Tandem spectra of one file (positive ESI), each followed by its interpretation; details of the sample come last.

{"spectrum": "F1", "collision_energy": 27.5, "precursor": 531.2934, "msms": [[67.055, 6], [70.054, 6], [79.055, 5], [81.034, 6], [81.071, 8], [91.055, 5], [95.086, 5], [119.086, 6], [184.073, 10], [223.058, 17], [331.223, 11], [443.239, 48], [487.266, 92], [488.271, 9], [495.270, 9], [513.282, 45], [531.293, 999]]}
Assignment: Ion formula probably C28H44NaO8+.

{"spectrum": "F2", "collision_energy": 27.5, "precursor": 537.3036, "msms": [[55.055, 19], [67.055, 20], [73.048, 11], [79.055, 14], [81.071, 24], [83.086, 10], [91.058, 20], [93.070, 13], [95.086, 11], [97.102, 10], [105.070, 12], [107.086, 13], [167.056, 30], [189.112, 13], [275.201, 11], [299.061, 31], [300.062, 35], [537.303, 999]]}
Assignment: Small ions: 107.086 C8H11+, 105.070 C8H9+, 93.070 C7H9+, 83.086 C6H11+.

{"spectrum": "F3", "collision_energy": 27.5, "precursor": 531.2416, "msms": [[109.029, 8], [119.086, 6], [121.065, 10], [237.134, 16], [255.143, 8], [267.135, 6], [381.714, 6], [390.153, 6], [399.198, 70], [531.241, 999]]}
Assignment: Small ions: 121.065 C8H9O+, 109.029 C6H5O2+.

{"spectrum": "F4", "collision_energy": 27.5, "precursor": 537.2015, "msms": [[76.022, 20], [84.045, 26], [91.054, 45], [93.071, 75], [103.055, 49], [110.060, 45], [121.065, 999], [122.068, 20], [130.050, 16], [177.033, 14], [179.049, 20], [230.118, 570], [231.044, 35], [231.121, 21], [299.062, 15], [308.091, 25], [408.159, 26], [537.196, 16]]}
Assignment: Small ions: 121.065 C8H9O+, 93.071 C7H9+. Ranked ion formulas (unconfirmed): C24H33N4O8S+, score 0.16.

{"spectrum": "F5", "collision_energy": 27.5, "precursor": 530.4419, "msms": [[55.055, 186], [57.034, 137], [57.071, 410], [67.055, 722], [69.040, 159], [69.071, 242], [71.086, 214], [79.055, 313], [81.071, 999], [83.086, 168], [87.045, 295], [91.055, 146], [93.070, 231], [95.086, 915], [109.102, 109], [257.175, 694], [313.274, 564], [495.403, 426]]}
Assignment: Small ions: 109.102 C8H13+, 95.086 C7H11+, 93.070 C7H9+, 91.055 C7H7+.

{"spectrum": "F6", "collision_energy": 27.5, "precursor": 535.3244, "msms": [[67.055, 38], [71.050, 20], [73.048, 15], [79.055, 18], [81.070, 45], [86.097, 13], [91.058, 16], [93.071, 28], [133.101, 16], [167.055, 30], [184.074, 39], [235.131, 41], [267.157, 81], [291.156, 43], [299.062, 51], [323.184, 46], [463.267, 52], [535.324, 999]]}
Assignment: Small ions: 133.101 C10H13+, 81.070 C6H9+.

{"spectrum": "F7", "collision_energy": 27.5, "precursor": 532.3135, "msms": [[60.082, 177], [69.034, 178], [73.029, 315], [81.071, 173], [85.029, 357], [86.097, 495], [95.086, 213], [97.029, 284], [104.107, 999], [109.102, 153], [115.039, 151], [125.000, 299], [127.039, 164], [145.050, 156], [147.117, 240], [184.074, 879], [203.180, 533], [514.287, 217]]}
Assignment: Small ions: 147.117 C11H15+, 145.050 C6H9O4+, 127.039 C6H7O3+, 115.039 C5H7O3+, 109.102 C8H13+, 104.107 C5H14NO+, 97.029 C5H5O2+, 95.086 C7H11+. Often a marker: 104.107 (choline); isomers are possible.

{"spectrum": "F8", "collision_energy": 27.5, "precursor": 536.3353, "msms": [[60.082, 106, "C3H10N+"], [73.048, 116], [86.097, 375, "C5H12N+"], [91.058, 233], [104.108, 427, "C5H14NO+"], [125.000, 270, "C2H6O4P+"], [149.045, 53, "C5H9O5+"], [167.056, 252], [184.074, 999, "C5H15NO4P+"], [225.043, 44], [239.095, 39], [266.999, 52], [283.030, 64], [299.062, 404], [300.062, 47], [344.977, 87], [415.035, 62], [518.325, 160, "C26H49NO7P+ (H2O lost)"]]}
Assignment: C26H51NO8P+; most likely C26H50NO8P as [M+H]+. No structure assigned. Estimated probability 0.91.

{"spectrum": "F9", "collision_energy": 27.5, "precursor": 530.3328, "msms": [[55.055, 436, "C4H7+"], [57.034, 334, "C3H5O+"], [67.055, 911, "C5H7+"], [69.071, 358, "C5H9+"], [79.055, 655, "C6H7+"], [81.034, 226, "C5H5O+"], [81.071, 999, "C6H9+"], [83.086, 225, "C6H11+"], [91.055, 491, "C7H7+"], [93.071, 555, "C7H9+"], [95.086, 267, "C7H11+"], [107.086, 276, "C8H11+"], [129.055, 278, "C6H9O3+"], [149.133, 233, "C11H17+"], [195.138, 216, "C12H19O2+"], [269.175, 691, "C15H25O4+"], [301.164, 464], [495.293, 509]]}
Assignment: C27H48NO9+; most likely C27H44O9 as [M+NH4]+. No structure assigned. Estimated probability 0.79.

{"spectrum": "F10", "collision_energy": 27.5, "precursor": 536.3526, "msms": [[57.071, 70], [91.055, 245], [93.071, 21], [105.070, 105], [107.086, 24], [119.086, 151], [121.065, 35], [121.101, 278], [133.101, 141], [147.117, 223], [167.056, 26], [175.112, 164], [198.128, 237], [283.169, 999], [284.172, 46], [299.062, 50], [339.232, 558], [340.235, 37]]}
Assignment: Ranked ion formulas (unconfirmed): C37H46NO2+, score 0.60. If C37H46NO2+: peaks explained: 339.232 C23H31O2+, 283.169 C19H23O2+, 198.128 C14H16N+, 175.112 C12H15O+, 147.117 C11H15+, 133.101 C10H13+, 121.101 C9H13+, 119.086 C9H11+, 105.070 C8H9+, 91.055 C7H7+, 57.071 C4H9+.

{"spectrum": "F11", "collision_energy": 27.5, "precursor": 535.1967, "msms": [[133.029, 999, "C8H5O2+"], [137.060, 240, "C8H9O2+"], [153.055, 119, "C8H9O3+"], [165.055, 154, "C9H9O3+"], [167.071, 166, "C9H11O3+"], [177.055, 147, "C10H9O3+"], [205.049, 191, "C11H9O4+"], [291.102, 105, "C19H15O3+"], [299.061, 133], [303.101, 113, "C20H15O3+"], [323.091, 136, "C19H15O5+"], [334.120, 160, "C21H18O4+•"], [335.127, 132, "C21H19O4+"], [337.107, 92, "C20H17O5+"], [352.131, 157, "C21H20O5+•"], [355.118, 425, "C20H19O6+"], [367.117, 161, "C21H19O6+"], [499.175, 120, "C30H27O7+ (2 H2O lost)"]]}
Assignment: Ion formula probably C30H31O9+. This spectrum alone may not be enough to confirm it. Estimated probability 0.65.

{"spectrum": "F12", "collision_energy": 27.5, "precursor": 534.3194, "msms": [[56.050, 14], [58.066, 13], [60.082, 164, "C3H10N+"], [67.055, 17], [71.074, 69], [79.055, 16], [81.070, 18], [86.097, 513, "C5H12N+"], [91.055, 10], [93.070, 13], [98.985, 48, "H4O4P+"], [104.107, 912, "C5H14NO+"], [105.111, 12], [125.000, 294, "C2H6O4P+"], [184.074, 999, "C5H15NO4P+"], [185.077, 15], [516.308, 50, "C26H47NO7P+ (H2O lost)"], [534.320, 248, "C26H49NO8P+ (precursor)"]]}
Assignment: Probably PC 18:2, C26H48NO8P, as [M+H]+. Estimated probability 0.71.

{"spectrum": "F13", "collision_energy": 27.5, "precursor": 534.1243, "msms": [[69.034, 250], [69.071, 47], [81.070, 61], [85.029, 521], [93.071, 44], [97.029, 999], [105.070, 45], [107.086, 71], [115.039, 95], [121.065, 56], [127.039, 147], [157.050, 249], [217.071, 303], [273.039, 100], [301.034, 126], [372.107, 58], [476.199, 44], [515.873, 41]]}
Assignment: Small ions: 157.050 C7H9O4+, 127.039 C6H7O3+, 121.065 C8H9O+, 115.039 C5H7O3+, 107.086 C8H11+, 97.029 C5H5O2+, 81.070 C6H9+.

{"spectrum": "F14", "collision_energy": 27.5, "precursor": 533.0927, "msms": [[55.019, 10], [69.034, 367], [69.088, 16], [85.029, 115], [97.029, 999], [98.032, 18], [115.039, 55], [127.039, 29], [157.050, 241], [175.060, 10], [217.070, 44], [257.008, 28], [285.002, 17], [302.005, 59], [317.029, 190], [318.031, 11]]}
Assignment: Small ions: 157.050 C7H9O4+, 115.039 C5H7O3+, 97.029 C5H5O2+.

{"spectrum": "F15", "collision_energy": 27.5, "precursor": 535.2878, "msms": [[67.055, 147, "C5H7+"], [81.070, 90, "C6H9+"], [91.058, 73], [93.070, 59, "C7H9+"], [95.086, 66, "C7H11+"], [109.102, 119, "C8H13+"], [167.056, 103, "C5H11O6+"], [195.100, 89, "C9H16NaO3+"], [223.132, 59], [235.130, 101, "C12H20NaO3+"], [251.125, 102, "C12H20NaO4+"], [299.062, 187], [323.147, 89, "C15H24NaO6+"], [434.263, 58], [463.267, 999, "C24H40NaO7+ (C3H4O2 lost)"], [464.270, 56], [489.282, 66, "C26H42NaO7+ (CH2O2 lost)"], [535.287, 166, "C27H44NaO9+ (precursor)"]]}
Assignment: Ion formula probably C27H44NaO9+. Estimated probability 0.65.

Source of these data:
Study organism: Persicaria chinensis
Acquired on: Q Exactive
Data set: Reference metabolome of Persicaria chinensis, several tissues, redundant spectra removed
